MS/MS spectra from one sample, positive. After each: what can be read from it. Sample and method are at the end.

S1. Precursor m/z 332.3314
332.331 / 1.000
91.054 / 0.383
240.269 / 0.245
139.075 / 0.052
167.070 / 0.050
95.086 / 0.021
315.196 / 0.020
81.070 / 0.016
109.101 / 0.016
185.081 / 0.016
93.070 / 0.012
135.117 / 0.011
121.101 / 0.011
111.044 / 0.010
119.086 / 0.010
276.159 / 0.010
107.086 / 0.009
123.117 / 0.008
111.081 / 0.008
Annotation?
[M]+ of C23H42N; a weak lead is Benzyl-dimethyl-tetradecylammonium, CCCCCCCCCCCCCC[N+](C)(C)Cc1ccccc1 or something close to it. Likely class: Benzene and substituted derivatives. Retention 612 s.
Fragment ions: 332.331 precursor | 240.269 C16H34N+ (C7H8 lost) | 109.101 C8H13+ | 95.086 C7H11+ | 91.054 C7H7+ | 81.070 C6H9+
Possible structures for C23H42N [M]+ (probability): Benzyl-dimethyl-tetradecylammonium, CCCCCCCCCCCCCC[N+](C)(C)Cc1ccccc1, p=63% | not listed, p=37%

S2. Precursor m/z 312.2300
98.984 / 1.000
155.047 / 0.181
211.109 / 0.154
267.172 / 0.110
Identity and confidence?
C14H35NO4P+; most likely C14H31O4P as [M+NH4]+. No structure assigned. Likely class: Organic phosphoric acids and derivatives. Retention 619 s.
Fragment ions: 267.172 C12H28O4P+ (C2H7N lost) | 211.109 C8H20O4P+ | 155.047 C4H12O4P+ | 98.984 H4O4P+
Possible structures for C14H31O4P [M+NH4]+ (probability): dibutyl hexyl phosphate, CCCCCCOP(=O)(OCCCC)OCCCC, p=11% | butyl ethyl octyl phosphate, CCCCCCCCOP(=O)(OCC)OCCCC, p=4% | not listed, p=85%

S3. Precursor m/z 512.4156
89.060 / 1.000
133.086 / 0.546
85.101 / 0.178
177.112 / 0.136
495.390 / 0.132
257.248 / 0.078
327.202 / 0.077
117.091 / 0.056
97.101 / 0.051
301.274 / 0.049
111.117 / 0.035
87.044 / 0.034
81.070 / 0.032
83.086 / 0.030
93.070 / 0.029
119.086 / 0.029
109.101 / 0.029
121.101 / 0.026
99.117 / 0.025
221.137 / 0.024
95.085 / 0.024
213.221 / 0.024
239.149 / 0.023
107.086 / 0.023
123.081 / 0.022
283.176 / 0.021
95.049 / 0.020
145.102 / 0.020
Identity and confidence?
[M+NH4]+ of C26H54O8; a weak lead is Dodecylheptaglycol, CCCCCCCCCCCCOCCOCCOCCOCCOCCOCCOCCO or something close to it. Retention 609 s.
Fragment ions: 495.390 C26H55O8+ (NH3 lost) | 327.202 C14H31O8+ | 257.248 C16H33O2+ | 177.112 C8H17O4+ | 133.086 C6H13O3+ | 117.091 C6H13O2+ | 97.101 C7H13+ | 89.060 C4H9O2+ | 85.101 C6H13+
Possible structures for C26H54O8 [M+NH4]+ (probability): Dodecylheptaglycol, CCCCCCCCCCCCOCCOCCOCCOCCOCCOCCOCCO, p=69% | not listed, p=31%

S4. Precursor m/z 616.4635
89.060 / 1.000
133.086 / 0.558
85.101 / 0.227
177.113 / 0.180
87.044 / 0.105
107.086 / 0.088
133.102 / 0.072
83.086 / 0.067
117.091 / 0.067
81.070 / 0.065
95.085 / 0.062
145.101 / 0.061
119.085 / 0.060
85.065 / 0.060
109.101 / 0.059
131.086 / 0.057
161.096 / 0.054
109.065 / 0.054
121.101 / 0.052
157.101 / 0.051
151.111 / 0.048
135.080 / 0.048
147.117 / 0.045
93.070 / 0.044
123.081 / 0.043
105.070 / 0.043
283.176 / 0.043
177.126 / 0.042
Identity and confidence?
[M+NH4]+ of C30H62O11; a weak lead is CCCCCCCCCCOCCOCCOCCOCCOCCOCCOCCOCCOCCOCCO or something close to it. Retention 625 s.
Fragment ions: 177.113 C8H17O4+ | 161.096 C11H13O+ | 157.101 C12H13+ | 151.111 C10H15O+ | 147.117 C11H15+ | 145.101 C11H13+ | 135.080 C9H11O+ | 133.102 C10H13+ | 133.086 C6H13O3+ | 131.086 C10H11+ | 123.081 C8H11O+ | 121.101 C9H13+ | 119.085 C9H11+ | 117.091 C6H13O2+ | 109.101 C8H13+ | 109.065 C7H9O+ | 107.086 C8H11+ | 105.070 C8H9+ | 95.085 C7H11+ | 93.070 C7H9+ | 89.060 C4H9O2+ | 87.044 C4H7O2+ | 85.101 C6H13+ | 85.065 C5H9O+ | 83.086 C6H11+ | 81.070 C6H9+
Possible structures for C30H62O11 [M+NH4]+ (probability): CCCCCCCCCCOCCOCCOCCOCCOCCOCCOCCOCCOCCOCCO, p=35% | not listed, p=65%

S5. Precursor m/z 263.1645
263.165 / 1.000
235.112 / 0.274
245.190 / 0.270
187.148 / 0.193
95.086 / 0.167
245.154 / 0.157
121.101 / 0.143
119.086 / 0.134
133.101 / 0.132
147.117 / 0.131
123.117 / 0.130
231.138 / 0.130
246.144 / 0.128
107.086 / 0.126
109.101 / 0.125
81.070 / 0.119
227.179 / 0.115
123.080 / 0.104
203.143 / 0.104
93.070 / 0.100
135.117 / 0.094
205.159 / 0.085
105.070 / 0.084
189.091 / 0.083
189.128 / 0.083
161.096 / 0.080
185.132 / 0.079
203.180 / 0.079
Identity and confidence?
Tentative composition C16H23O3+. Retention 615 s.
Fragment ions: 263.165 precursor | 245.154 C16H21O2+ (H2O lost) | 231.138 C15H19O2+ (CH4O lost) | 205.159 C14H21O+ (C2H2O2 lost) | 203.143 C14H19O+ (C2H4O2 lost) | 189.128 C13H17O+ (C3H6O2 lost) | 189.091 C12H13O2+ (C4H10O lost) | 187.148 C14H19+ (C2H4O3 lost) | 185.132 C14H17+ (C2H6O3 lost) | 161.096 C11H13O+ | 147.117 C11H15+ | 135.117 C10H15+ | 133.101 C10H13+ | 123.117 C9H15+ | 123.080 C8H11O+ | 121.101 C9H13+ | 119.086 C9H11+ | 109.101 C8H13+ | 107.086 C8H11+ | 105.070 C8H9+ | 95.086 C7H11+ | 93.070 C7H9+ | 81.070 C6H9+

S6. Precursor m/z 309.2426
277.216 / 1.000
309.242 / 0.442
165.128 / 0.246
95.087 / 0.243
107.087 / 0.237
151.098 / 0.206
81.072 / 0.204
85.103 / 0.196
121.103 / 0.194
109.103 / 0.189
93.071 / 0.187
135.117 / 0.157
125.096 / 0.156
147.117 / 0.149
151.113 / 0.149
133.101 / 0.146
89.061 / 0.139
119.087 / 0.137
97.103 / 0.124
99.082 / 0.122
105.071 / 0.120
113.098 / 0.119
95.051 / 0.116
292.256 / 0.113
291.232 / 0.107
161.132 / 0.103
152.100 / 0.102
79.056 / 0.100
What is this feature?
Ion formula C19H33O3+; adduct and structure open. A better scan would help confirm this. Retention 611 s.

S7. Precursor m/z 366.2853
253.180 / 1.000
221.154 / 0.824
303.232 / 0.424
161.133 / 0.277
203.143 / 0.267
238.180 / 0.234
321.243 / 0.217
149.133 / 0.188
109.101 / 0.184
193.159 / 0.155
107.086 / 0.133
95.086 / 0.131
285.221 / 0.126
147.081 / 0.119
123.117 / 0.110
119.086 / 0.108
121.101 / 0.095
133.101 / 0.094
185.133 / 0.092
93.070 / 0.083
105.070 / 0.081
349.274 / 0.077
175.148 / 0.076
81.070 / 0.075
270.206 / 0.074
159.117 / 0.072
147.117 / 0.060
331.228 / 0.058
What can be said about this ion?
Tentative composition C18H40NO6+. A better scan would help confirm this. Retention 619 s.
Fragment ions: 270.206 C15H28NO3+ (C3H12O3 lost) | 253.180 C15H25O3+ | 193.159 C13H21O+ | 185.133 C14H17+ | 175.148 C13H19+ | 161.133 C12H17+ | 159.117 C12H15+ | 149.133 C11H17+ | 147.117 C11H15+ | 147.081 C10H11O+ | 133.101 C10H13+ | 123.117 C9H15+ | 121.101 C9H13+ | 119.086 C9H11+ | 109.101 C8H13+ | 107.086 C8H11+ | 105.070 C8H9+ | 95.086 C7H11+ | 93.070 C7H9+ | 81.070 C6H9+

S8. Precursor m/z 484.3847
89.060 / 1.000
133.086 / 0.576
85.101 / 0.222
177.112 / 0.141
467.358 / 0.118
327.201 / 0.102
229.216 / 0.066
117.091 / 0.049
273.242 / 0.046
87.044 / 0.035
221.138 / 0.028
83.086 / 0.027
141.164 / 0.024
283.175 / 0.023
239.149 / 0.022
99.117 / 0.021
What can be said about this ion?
[M+NH4]+ of C24H50O8; a weak lead is CCCCCCCCCCOCCOCCOCCOCCOCCOCCOCCO or something close to it. Likely class: Organooxygen compounds. Retention 625 s.
Fragment ions: 467.358 C24H51O8+ (NH3 lost) | 327.201 C14H31O8+ | 229.216 C14H29O2+ | 177.112 C8H17O4+ | 133.086 C6H13O3+ | 117.091 C6H13O2+ | 89.060 C4H9O2+ | 85.101 C6H13+
Possible structures for C24H50O8 [M+NH4]+ (probability): CCCCCCCCCCOCCOCCOCCOCCOCCOCCOCCO, p=66% | not listed, p=34%

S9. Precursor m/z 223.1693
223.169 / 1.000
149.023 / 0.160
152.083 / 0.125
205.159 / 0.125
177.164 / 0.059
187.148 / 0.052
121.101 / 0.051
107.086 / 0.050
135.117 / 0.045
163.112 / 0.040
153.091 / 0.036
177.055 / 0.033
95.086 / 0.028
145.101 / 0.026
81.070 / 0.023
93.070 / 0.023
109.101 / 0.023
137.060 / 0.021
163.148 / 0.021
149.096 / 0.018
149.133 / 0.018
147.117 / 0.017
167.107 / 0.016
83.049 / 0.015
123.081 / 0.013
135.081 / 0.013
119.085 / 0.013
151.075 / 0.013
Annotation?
C14H23O2+; most likely C14H22O2 as [M+H]+. No structure assigned. Retention 609 s.
Fragment ions: 223.169 precursor | 205.159 C14H21O+ (H2O lost) | 187.148 C14H19+ (2 H2O lost) | 177.164 C13H21+ (CH2O2 lost) | 167.107 C10H15O2+ (C4H8 lost) | 163.148 C12H19+ (C2H4O2 lost) | 163.112 C11H15O+ (C3H8O lost) | 153.091 C9H13O2+ (C5H10 lost) | 152.083 C9H12O2+• | 151.075 C9H11O2+ (C5H12 lost) | 149.133 C11H17+ (C3H6O2 lost) | 149.096 C10H13O+ (C4H10O lost) | 147.117 C11H15+ (C3H8O2 lost) | 145.101 C11H13+ (C3H10O2 lost) | 137.060 C8H9O2+ (C6H14 lost) | 135.117 C10H15+ (C4H8O2 lost) | 135.081 C9H11O+ (C5H12O lost) | 123.081 C8H11O+ | 121.101 C9H13+ | 119.085 C9H11+ | 109.101 C8H13+ | 107.086 C8H11+ | 95.086 C7H11+ | 93.070 C7H9+ | 83.049 C5H7O+ | 81.070 C6H9+

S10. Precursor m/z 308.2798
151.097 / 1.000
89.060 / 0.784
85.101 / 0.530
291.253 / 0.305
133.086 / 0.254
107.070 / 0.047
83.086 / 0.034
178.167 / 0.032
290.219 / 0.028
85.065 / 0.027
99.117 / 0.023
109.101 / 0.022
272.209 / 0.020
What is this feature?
[M+NH4]+ of C16H34O4; a weak lead is 2-[2-(2-decoxyethoxy)ethoxy]ethanol, CCCCCCCCCCOCCOCCOCCO or something close to it. Likely class: Organooxygen compounds. Retention 614 s.
Fragment ions: 291.253 C16H35O4+ (NH3 lost) | 151.097 C6H15O4+ | 107.070 C4H11O3+ | 85.101 C6H13+
Possible structures for C16H34O4 [M+NH4]+ (probability): 2-[2-(2-decoxyethoxy)ethoxy]ethanol, CCCCCCCCCCOCCOCCOCCO, p=56% | 2-[2-[2-(8-methylnonoxy)ethoxy]ethoxy]ethanol, CC(C)CCCCCCCOCCOCCOCCO, p=11% | not listed, p=33%

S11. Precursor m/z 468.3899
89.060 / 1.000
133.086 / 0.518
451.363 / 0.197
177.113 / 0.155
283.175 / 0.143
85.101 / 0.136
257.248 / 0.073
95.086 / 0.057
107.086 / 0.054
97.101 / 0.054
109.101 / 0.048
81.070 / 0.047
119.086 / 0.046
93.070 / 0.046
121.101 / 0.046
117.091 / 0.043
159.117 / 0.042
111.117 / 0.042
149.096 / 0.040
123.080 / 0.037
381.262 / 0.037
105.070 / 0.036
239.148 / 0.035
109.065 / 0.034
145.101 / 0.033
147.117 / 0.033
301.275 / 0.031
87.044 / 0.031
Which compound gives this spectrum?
C24H54NO7+; most likely C24H50O7 as [M+NH4]+. No structure assigned. Retention 605 s.
Fragment ions: 451.363 C24H51O7+ (NH3 lost) | 283.175 C12H27O7+ | 257.248 C16H33O2+ | 159.117 C12H15+ | 121.101 C9H13+ | 119.086 C9H11+ | 117.091 C6H13O2+ | 111.117 C8H15+ | 109.101 C8H13+ | 107.086 C8H11+ | 97.101 C7H13+ | 95.086 C7H11+ | 93.070 C7H9+ | 85.101 C6H13+ | 81.070 C6H9+
Possible structures for C24H50O7 [M+NH4]+ (probability): Hexaethylene glycol monododecyl ether, CCCCCCCCCCCCOCCOCCOCCOCCOCCOCCO, p=38% | CCCCCCCCCCC(C)OCCOCCOCCOCCOCCOCCO (in silico), p=5% | not listed, p=57%

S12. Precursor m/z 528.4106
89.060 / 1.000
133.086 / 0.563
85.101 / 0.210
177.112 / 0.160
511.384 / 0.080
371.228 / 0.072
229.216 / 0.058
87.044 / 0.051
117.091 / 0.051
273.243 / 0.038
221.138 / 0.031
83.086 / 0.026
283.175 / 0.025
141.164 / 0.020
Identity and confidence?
[M+NH4]+ of C26H54O9; a weak lead is CCCCCCCCCCOCCOCCOCCOCCOCCOCCOCCOCCO or something close to it. Likely class: Organooxygen compounds. Retention 624 s.
Fragment ions: 511.384 C26H55O9+ (NH3 lost) | 371.228 C16H35O9+ | 229.216 C14H29O2+ | 177.112 C8H17O4+ | 133.086 C6H13O3+ | 117.091 C6H13O2+ | 89.060 C4H9O2+ | 87.044 C4H7O2+ | 85.101 C6H13+
Possible structures for C26H54O9 [M+NH4]+ (probability): CCCCCCCCCCOCCOCCOCCOCCOCCOCCOCCOCCO, p=70% | not listed, p=30%

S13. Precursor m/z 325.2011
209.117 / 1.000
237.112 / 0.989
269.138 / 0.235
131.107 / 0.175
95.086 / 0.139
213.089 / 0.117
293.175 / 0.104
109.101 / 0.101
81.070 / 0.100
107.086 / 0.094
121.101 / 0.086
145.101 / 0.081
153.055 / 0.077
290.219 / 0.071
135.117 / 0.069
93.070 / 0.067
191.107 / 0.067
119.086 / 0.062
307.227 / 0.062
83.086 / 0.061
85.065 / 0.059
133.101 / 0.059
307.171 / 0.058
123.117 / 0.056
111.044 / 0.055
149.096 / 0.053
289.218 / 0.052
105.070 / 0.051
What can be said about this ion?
C18H29O5+; most likely C18H28O5 as [M+H]+. No structure assigned. Retention 613 s.
Fragment ions: 293.175 C17H25O4+ (CH4O lost) | 269.138 C14H21O5+ (C4H8 lost) | 237.112 C13H17O4+ (C5H12O lost) | 209.117 C12H17O3+ | 191.107 C12H15O2+ | 153.055 C8H9O3+ | 149.096 C10H13O+ | 145.101 C11H13+ | 135.117 C10H15+ | 133.101 C10H13+ | 131.107 C7H15O2+ | 123.117 C9H15+ | 121.101 C9H13+ | 119.086 C9H11+ | 111.044 C6H7O2+ | 109.101 C8H13+ | 107.086 C8H11+ | 105.070 C8H9+ | 95.086 C7H11+ | 93.070 C7H9+ | 85.065 C5H9O+ | 83.086 C6H11+ | 81.070 C6H9+

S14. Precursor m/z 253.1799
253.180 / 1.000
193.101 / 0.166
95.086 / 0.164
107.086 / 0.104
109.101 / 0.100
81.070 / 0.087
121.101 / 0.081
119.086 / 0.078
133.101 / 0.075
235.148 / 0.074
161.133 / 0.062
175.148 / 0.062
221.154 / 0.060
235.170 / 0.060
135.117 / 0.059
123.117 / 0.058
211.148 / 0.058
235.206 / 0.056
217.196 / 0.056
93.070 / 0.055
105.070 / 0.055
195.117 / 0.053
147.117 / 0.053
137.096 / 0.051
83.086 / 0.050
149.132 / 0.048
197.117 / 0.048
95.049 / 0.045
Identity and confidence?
Ion formula C15H25O3+; adduct and structure open. Retention 621 s.
Fragment ions: 253.180 precursor | 235.170 C15H23O2+ (H2O lost) | 221.154 C14H21O2+ (CH4O lost) | 197.117 C11H17O3+ (C4H8 lost) | 175.148 C13H19+ (C2H6O3 lost) | 161.133 C12H17+ (C3H8O3 lost) | 149.132 C11H17+ | 147.117 C11H15+ | 137.096 C9H13O+ | 135.117 C10H15+ | 133.101 C10H13+ | 123.117 C9H15+ | 121.101 C9H13+ | 119.086 C9H11+ | 109.101 C8H13+ | 107.086 C8H11+ | 105.070 C8H9+ | 95.086 C7H11+ | 95.049 C6H7O+ | 93.070 C7H9+ | 83.086 C6H11+ | 81.070 C6H9+

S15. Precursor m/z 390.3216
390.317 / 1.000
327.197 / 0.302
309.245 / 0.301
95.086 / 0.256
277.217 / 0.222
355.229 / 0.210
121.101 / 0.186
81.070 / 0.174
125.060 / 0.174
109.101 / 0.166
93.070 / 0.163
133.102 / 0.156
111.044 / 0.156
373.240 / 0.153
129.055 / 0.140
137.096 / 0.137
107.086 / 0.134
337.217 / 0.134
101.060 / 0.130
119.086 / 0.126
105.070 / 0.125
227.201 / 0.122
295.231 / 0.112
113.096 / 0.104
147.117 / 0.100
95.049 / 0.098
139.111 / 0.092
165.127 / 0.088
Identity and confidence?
Low-mass fragments fit 165.127 C11H17O+, 147.117 C11H15+, 137.096 C9H13O+, 133.102 C10H13+, 129.055 C6H9O3+, 125.060 C7H9O2+, 121.101 C9H13+, 119.086 C9H11+, 113.096 C7H13O+, 111.044 C6H7O2+, 109.101 C8H13+, 107.086 C8H11+, 105.070 C8H9+, 101.060 C5H9O2+, 95.086 C7H11+, 95.049 C6H7O+, 93.070 C7H9+, 81.070 C6H9+. Retention 611 s.

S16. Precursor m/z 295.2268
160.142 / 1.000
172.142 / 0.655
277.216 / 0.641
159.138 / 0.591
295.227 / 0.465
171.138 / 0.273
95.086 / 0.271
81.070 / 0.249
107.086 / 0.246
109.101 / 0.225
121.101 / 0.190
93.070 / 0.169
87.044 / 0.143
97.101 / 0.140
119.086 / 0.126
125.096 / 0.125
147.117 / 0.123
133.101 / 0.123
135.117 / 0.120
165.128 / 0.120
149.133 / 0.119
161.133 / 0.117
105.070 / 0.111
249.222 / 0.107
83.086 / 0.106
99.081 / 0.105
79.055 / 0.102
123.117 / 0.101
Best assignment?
Ion formula C18H31O3+; adduct and structure open. Retention 609 s.
Fragment ions: 295.227 precursor | 277.216 C18H29O2+ (H2O lost) | 249.222 C17H29O+ (CH2O2 lost) | 171.138 C10H19O2+ | 165.128 C11H17O+ | 161.133 C12H17+ | 159.138 C9H19O2+ | 149.133 C11H17+ | 147.117 C11H15+ | 135.117 C10H15+ | 133.101 C10H13+ | 125.096 C8H13O+ | 123.117 C9H15+ | 121.101 C9H13+ | 119.086 C9H11+ | 109.101 C8H13+ | 107.086 C8H11+ | 105.070 C8H9+ | 99.081 C6H11O+ | 97.101 C7H13+ | 95.086 C7H11+ | 93.070 C7H9+ | 87.044 C4H7O2+ | 83.086 C6H11+ | 81.070 C6H9+ | 79.055 C6H7+

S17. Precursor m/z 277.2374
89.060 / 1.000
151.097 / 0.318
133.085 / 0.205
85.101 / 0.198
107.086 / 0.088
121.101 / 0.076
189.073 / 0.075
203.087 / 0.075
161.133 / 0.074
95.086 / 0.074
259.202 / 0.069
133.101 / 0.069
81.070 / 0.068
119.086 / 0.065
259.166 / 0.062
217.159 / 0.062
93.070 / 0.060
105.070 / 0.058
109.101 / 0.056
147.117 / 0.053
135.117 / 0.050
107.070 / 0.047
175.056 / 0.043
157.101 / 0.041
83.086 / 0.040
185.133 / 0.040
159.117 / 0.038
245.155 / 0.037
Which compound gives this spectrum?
Tentatively 2-[2-(2-nonoxyethoxy)ethoxy]ethanol, CCCCCCCCCOCCOCCOCCO (C15H32O4, [M+H]+). Retention 608 s.
Fragment ions: 161.133 C12H17+ | 151.097 C6H15O4+ | 147.117 C11H15+ | 135.117 C10H15+ | 133.101 C10H13+ | 121.101 C9H13+ | 119.086 C9H11+ | 109.101 C8H13+ | 107.086 C8H11+ | 107.070 C4H11O3+ | 105.070 C8H9+ | 95.086 C7H11+ | 93.070 C7H9+ | 85.101 C6H13+ | 83.086 C6H11+ | 81.070 C6H9+
Possible structures for C15H32O4 [M+H]+ (probability): 2-[2-(2-nonoxyethoxy)ethoxy]ethanol, CCCCCCCCCOCCOCCOCCO, p=63% | not listed, p=37%

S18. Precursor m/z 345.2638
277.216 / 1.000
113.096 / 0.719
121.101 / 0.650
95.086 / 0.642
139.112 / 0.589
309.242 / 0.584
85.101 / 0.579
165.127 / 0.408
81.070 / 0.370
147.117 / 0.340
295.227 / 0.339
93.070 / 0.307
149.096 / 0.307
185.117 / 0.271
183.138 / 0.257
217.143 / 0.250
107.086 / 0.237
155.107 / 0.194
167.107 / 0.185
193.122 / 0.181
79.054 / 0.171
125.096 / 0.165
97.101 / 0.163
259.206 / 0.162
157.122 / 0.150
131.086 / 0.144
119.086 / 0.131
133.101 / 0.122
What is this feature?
A weak lead: FA 18:1;O3 methyl ester, C19H36O5, [M+H]+. Retention 610 s.
Fragment ions: 309.242 C19H33O3+ (2 H2O lost) | 295.227 C18H31O3+ (CH6O2 lost) | 277.216 C18H29O2+ (CH8O3 lost) | 259.206 C18H27O+ (CH10O4 lost) | 217.143 C11H21O4+ | 185.117 C10H17O3+ | 183.138 C11H19O2+ | 167.107 C10H15O2+ | 165.127 C11H17O+ | 157.122 C9H17O2+ | 155.107 C9H15O2+ | 149.096 C10H13O+ | 147.117 C11H15+ | 139.112 C9H15O+ | 133.101 C10H13+ | 131.086 C10H11+ | 125.096 C8H13O+ | 121.101 C9H13+ | 119.086 C9H11+ | 113.096 C7H13O+ | 107.086 C8H11+ | 97.101 C7H13+ | 95.086 C7H11+ | 93.070 C7H9+ | 85.101 C6H13+ | 81.070 C6H9+ | 79.054 C6H7+

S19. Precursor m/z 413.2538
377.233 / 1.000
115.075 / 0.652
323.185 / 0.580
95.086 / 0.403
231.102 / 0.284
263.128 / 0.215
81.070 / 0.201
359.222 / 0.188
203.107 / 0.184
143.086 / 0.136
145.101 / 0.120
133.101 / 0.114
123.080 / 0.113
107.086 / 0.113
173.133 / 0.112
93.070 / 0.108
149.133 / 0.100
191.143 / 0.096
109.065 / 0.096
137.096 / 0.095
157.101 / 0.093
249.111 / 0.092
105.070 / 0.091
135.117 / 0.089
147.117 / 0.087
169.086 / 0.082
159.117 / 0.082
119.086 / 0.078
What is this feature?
C22H37O7+; most likely C22H36O7 as [M+H]+. No structure assigned. Retention 616 s.
Fragment ions: 377.233 C22H33O5+ (2 H2O lost) | 359.222 C22H31O4+ (3 H2O lost) | 323.185 C18H27O5+ (C4H10O2 lost) | 203.107 C13H15O2+ | 191.143 C13H19O+ | 173.133 C13H17+ | 169.086 C9H13O3+ | 159.117 C12H15+ | 157.101 C12H13+ | 149.133 C11H17+ | 147.117 C11H15+ | 145.101 C11H13+ | 143.086 C11H11+ | 137.096 C9H13O+ | 135.117 C10H15+ | 133.101 C10H13+ | 123.080 C8H11O+ | 119.086 C9H11+ | 115.075 C6H11O2+ | 109.065 C7H9O+ | 107.086 C8H11+ | 105.070 C8H9+ | 95.086 C7H11+ | 93.070 C7H9+ | 81.070 C6H9+

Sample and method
Source given for the study: environmental samples
MS platform: Q Exactive
Study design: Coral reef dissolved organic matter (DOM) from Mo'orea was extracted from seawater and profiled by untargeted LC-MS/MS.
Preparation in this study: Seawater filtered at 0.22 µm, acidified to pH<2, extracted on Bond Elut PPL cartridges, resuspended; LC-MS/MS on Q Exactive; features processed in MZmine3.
Setting: coral reef, Mo'orea
Method: Q Exactive LC-MS/MS, PPL extract
Material: seawater DOM (PPL extract)
Study: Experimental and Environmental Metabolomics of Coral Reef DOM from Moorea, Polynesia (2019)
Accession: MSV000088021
